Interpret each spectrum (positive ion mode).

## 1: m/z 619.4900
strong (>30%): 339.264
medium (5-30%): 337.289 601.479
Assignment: Ranked ion formulas (unconfirmed): C33H67N2O8+ (score 0.28, explains 68%). Eluted at 9.9 min.

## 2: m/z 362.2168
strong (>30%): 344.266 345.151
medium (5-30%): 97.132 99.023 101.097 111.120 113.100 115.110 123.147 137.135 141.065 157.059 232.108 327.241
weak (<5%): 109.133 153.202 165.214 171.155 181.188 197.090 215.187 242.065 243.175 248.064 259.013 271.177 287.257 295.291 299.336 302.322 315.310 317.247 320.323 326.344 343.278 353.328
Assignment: Composition C17H32NO7+; not identified further. A better scan would help confirm this. Eluted at 9.7 min.

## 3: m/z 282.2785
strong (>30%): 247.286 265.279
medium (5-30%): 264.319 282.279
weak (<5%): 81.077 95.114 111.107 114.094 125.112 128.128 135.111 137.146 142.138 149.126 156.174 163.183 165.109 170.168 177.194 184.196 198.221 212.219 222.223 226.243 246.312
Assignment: Best ion formula, uncertain: C18H36NO+. Some main peaks are unassigned, so the spectrum may be mixed. Eluted at 9.7 min.

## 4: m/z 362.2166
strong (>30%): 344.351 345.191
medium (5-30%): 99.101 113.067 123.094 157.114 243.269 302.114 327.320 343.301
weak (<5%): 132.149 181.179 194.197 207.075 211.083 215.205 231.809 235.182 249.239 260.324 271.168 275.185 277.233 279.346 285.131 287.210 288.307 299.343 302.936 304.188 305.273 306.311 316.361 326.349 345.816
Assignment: Composition C17H32NO7+; not identified further. A better scan would help confirm this. Eluted at 10.0 min.

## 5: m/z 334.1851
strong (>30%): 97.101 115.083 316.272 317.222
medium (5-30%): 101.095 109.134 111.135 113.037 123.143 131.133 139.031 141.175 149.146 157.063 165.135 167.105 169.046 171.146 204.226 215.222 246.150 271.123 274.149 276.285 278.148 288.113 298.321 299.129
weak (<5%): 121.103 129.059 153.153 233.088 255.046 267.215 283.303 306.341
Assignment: Composition C15H28NO7+; not identified further. A better scan would help confirm this. Eluted at 9.9 min.

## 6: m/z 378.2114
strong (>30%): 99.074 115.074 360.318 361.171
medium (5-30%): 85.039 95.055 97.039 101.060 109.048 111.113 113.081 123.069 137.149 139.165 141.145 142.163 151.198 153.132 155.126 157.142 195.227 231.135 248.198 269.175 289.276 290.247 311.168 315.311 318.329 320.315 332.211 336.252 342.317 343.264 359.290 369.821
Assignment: Fragments with one fitting formula: 101.060 C5H9O2+, 97.039 C4H5N2O+, 85.039 C3H5N2O+. Eluted at 10.0 min.

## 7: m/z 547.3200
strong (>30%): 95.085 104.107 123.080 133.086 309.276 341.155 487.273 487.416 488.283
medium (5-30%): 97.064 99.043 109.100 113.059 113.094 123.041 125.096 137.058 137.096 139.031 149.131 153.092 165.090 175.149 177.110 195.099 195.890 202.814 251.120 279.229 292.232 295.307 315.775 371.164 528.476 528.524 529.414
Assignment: Fragments with one fitting formula: 137.096 C9H13O+, 133.086 C6H13O3+, 125.096 C8H13O+, 113.059 C6H9O2+, 109.100 C8H13+, 104.107 C5H14NO+, 95.085 C7H11+. Often a marker: 133.086 (polyethylene glycol unit), 104.107 (choline); isomers are possible. Eluted at 9.8 min.

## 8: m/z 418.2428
strong (>30%): 95.085 [C7H11+] 109.101 [C8H13+] 151.112 [C10H15O+] 303.267 401.342
medium (5-30%): 93.929 97.064 [C6H9O+] 99.044 [C5H7O2+] 109.065 [C7H9O+] 121.101 [C9H13+] 123.080 [C8H11O+] 123.117 [C9H15+] 132.104 137.132 [C10H17+] 152.971 163.148 [C12H19+] 221.825 230.223 238.887 244.850 249.268 279.233 [C18H31O2+] 304.203 [C19H28O3+•] 321.277 342.716 359.180 373.339 401.216 [C20H33O8+]
Assignment: Best ion formula, uncertain: C20H36NO8+. Eluted at 9.8 min.

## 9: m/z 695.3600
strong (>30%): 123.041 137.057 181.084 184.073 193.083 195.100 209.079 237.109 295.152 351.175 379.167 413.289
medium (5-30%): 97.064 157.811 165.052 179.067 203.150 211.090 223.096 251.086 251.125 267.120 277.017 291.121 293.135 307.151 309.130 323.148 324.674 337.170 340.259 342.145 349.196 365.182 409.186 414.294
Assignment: Ranked ion formulas (unconfirmed): C34H56NaO13+ (score 0.20, explains 91%). Eluted at 9.8 min.

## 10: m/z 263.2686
strong (>30%): 132.138 [C7H18NO+] 245.226
medium (5-30%): 95.085 [C7H11+] 104.992 109.101 [C8H13+] 121.101 [C9H13+] 123.117 [C9H15+] 133.101 135.117 [C10H15+] 137.096 147.117 149.133 161.133 245.154
weak (<5%): 93.070 105.070 107.085 119.085 123.080 137.132 146.154 151.076 151.112 151.148 163.148 165.164 175.112 175.148 189.164 203.107 205.084 217.122 217.159 227.143 245.117 245.190
Assignment: Best ion formula, uncertain: C14H35N2O2+. Eluted at 10.0 min.

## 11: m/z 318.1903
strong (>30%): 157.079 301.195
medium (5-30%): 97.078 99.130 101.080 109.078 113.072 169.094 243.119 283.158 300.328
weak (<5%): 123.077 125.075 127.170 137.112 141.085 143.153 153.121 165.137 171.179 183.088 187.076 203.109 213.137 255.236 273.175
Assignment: Composition C15H28NO6+; not identified further. A better scan would help confirm this. Some main peaks are unassigned, so the spectrum may be mixed. Eluted at 9.7 min.

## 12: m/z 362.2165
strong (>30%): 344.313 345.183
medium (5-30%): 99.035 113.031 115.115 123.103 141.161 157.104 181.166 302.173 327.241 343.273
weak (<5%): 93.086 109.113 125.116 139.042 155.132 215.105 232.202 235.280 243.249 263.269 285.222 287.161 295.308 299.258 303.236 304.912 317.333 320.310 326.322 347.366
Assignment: Composition C17H32NO7+; not identified further. A better scan would help confirm this. Eluted at 9.9 min.

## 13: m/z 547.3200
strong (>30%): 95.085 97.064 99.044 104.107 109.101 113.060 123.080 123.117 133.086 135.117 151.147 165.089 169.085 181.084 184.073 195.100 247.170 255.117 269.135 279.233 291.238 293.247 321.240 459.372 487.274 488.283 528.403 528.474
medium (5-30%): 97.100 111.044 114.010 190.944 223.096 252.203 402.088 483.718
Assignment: Fragments with one fitting formula: 133.086 C6H13O3+, 123.117 C9H15+, 123.080 C8H11O+, 113.060 C6H9O2+, 109.101 C8H13+, 104.107 C5H14NO+, 99.044 C5H7O2+, 95.085 C7H11+. Often a marker: 133.086 (polyethylene glycol unit), 104.107 (choline); isomers are possible. Eluted at 10.0 min.

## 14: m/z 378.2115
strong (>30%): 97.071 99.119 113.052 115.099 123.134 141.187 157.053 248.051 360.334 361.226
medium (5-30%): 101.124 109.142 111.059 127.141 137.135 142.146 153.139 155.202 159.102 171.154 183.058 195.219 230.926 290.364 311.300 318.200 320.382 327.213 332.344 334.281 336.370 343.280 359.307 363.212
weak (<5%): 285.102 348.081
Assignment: Fragments with one fitting formula: 159.102 C8H15O3+, 153.139 C9H17N2+. Eluted at 9.9 min.

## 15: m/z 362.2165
strong (>30%): 97.064 [C6H9O+] 99.044 [C5H7O2+] 101.059 [C5H9O2+] 113.059 [C6H9O2+] 115.075 [C6H11O2+]
medium (5-30%): 95.085 [C7H11+] 109.065 [C7H9O+] 109.101 [C8H13+] 111.044 [C6H7O2+] 111.080 [C7H11O+] 123.080 [C8H11O+] 123.117 [C9H15+] 128.000 131.070 [C6H11O3+] 132.138 157.086 [C8H13O3+] 254.180 257.060 302.333 317.858
Assignment: C17H32NO7+; most likely C17H28O7 as [M+NH4]+. No structure assigned. Eluted at 9.9 min.

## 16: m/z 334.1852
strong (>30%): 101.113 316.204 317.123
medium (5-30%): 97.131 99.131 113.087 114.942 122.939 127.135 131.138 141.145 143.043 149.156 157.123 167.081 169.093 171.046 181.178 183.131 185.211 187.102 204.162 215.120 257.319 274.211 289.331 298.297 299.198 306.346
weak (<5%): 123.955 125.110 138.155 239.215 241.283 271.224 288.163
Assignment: Composition C15H28NO7+; not identified further. A better scan would help confirm this. Some main peaks are unassigned, so the spectrum may be mixed. Eluted at 9.7 min.

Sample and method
Organism: Homo sapiens
Instrument: LTQ Velos ETD
Material: blood plasma
Clinical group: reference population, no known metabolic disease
Method: LC-MS/MS lipidomics positive mode
Title: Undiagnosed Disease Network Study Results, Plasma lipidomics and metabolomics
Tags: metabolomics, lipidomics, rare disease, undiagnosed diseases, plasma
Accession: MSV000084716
